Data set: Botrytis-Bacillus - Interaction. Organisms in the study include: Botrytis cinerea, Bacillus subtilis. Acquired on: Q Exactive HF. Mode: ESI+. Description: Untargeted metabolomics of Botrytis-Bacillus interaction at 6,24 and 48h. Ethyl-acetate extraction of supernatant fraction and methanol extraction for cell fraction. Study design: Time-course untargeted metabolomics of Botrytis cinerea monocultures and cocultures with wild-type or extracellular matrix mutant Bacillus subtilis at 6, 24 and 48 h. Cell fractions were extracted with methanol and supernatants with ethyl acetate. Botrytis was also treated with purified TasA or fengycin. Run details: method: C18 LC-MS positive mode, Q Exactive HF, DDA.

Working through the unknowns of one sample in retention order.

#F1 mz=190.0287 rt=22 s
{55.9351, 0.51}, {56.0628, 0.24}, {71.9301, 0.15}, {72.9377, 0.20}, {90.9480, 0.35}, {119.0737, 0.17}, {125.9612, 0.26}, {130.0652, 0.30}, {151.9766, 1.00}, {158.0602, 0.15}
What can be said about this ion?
Reads as inorganic or metal-containing ion.

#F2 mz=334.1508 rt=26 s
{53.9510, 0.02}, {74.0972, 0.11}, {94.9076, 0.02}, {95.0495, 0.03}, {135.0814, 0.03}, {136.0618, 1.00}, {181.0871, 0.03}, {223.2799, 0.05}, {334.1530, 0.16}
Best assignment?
Ion formula probably C15H20N5O4+.

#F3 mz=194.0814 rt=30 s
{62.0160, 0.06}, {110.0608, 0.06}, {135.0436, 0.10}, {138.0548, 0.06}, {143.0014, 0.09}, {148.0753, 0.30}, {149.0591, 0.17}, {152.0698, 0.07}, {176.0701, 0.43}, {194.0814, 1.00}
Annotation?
Losses from the precursor: H2O to 176.0701, CH3NO to 149.0591, CH2O2 to 148.0753. Main product ions: 176.0701 C10H10NO2+, 149.0591 C9H9O2+, 148.0753 C9H10NO+. C10H12NO3+; most likely C10H11NO3 as [M+H]+. No structure assigned.

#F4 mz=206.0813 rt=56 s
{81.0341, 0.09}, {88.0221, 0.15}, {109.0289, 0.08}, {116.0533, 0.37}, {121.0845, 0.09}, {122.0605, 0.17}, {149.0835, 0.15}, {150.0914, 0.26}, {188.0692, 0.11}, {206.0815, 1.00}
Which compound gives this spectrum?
The ion is C11H12NO3+.
Chance of each structure for C11H11NO3 [M+H]+: 16% C#CCCC(=O)Nc1c(O)cccc1O (in silico) | 84% something else

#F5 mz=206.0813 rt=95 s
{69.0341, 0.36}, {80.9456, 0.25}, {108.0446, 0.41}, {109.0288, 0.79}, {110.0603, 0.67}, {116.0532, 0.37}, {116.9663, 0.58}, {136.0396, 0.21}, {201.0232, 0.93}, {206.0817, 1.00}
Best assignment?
The ion is C11H12NO3+.
Chance of each structure for C11H11NO3 [M+H]+: 15% 1-(4-hydroxyphenyl)-3-methylpyrrolidine-2,5-dione, CC1CC(=O)N(c2ccc(O)cc2)C1=O | 3% 1-(4-hydroxyphenyl)piperidine-2,6-dione, O=C1CCCC(=O)N1c1ccc(O)cc1 | 82% something else

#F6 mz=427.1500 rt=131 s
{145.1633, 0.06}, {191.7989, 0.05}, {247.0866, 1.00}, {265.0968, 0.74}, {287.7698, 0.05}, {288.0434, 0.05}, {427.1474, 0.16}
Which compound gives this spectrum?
Losses from the precursor: C6H10O5 to 265.0968, C6H12O6 to 247.0866. Ion formula probably C22H23N2O7+.

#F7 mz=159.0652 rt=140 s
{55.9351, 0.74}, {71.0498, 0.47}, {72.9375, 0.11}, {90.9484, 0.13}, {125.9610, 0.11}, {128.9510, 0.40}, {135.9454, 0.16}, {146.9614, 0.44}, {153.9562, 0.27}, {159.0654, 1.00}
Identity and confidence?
Ion formula probably C7H11O4+. This ion alone may not settle the call. Some main peaks are unassigned, so the spectrum may be mixed.

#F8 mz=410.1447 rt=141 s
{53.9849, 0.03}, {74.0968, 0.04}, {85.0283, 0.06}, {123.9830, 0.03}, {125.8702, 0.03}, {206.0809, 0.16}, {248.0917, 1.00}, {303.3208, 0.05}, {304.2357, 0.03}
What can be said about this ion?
Losses from the precursor: C6H10O5 to 248.0917. C19H24NO9+; most likely C19H23NO9 as [M+H]+. No structure assigned.

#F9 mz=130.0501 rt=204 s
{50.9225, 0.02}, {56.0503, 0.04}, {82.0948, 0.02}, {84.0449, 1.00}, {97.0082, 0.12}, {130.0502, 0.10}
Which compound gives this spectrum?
Losses from the precursor: CH2O2 to 84.0449. Assigned ions: 84.0449 C4H6NO+, 56.0503 C3H6N+. C5H8NO3+; most likely C5H7NO3 as [M+H]+. No structure assigned.
Chance of each structure for C5H7NO3 [M+H]+: 24% 5-hydroxy-2,3-dihydro-1H-pyrrole-2-carboxylic acid, O=C(O)C1CC=C(O)N1 | 9% Pyroglutamic acid, O=C1CCC(C(=O)O)N1 | 6% 2-methylidene-1,3-oxazolidine-4-carboxylic acid, C=C1NC(C(=O)O)CO1 | 61% something else

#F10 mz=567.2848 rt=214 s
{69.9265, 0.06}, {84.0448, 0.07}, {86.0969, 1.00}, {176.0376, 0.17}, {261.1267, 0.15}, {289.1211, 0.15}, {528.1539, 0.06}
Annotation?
By mass alone: 86.0969 C5H12N+, 84.0448 C4H6NO+. Possible markers: 86.0969 (leucine or isoleucine immonium).

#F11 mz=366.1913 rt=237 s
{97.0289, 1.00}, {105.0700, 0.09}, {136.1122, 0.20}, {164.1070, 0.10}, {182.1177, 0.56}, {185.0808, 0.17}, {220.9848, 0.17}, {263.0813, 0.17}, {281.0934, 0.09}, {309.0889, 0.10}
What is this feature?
Fragments: 185.0808 C9H13O4+, 182.1177 C10H16NO2+, 136.1122 C9H14N+, 97.0289 C5H5O2+. Ion formula probably C19H28NO6+.
Chance of each structure: 12% C=C(C)C1CCC23OC2C(CC2(C)CC(=O)C(CC(=O)C1)O2)OC3=O as [M+NH4]+ | 5% CC=C1CC(C)C(C)(O)C(=O)OCC2=CC[N+]3(C)CCC(OC1=O)C23O as [M]+ | 83% something else

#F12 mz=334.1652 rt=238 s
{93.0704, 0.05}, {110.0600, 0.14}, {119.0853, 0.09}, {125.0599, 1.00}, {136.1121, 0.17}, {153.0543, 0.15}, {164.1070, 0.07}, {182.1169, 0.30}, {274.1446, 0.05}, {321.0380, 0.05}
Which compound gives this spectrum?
Fragments: 153.0543 C8H9O3+, 136.1121 C9H14N+, 125.0599 C7H9O2+. C18H24NO5+; most likely C18H23NO5 as [M+H]+. No structure assigned.

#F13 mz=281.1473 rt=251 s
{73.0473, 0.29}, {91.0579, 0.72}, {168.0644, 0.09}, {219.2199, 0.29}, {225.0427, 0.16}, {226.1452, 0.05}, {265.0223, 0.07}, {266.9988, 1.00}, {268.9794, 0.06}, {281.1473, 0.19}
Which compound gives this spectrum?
Reads as siloxane background ion.

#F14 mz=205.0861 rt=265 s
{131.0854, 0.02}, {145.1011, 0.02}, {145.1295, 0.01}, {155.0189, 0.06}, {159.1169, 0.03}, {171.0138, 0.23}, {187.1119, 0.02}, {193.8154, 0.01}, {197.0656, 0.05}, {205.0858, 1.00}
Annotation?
Losses from the precursor: C2H2O3 to 131.0854. Ion formula probably C12H13O3+. This ion alone may not settle the call.

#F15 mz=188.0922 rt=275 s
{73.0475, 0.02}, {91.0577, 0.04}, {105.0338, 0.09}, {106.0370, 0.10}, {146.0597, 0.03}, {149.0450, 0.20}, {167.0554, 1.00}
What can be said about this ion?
Reads as siloxane background ion.
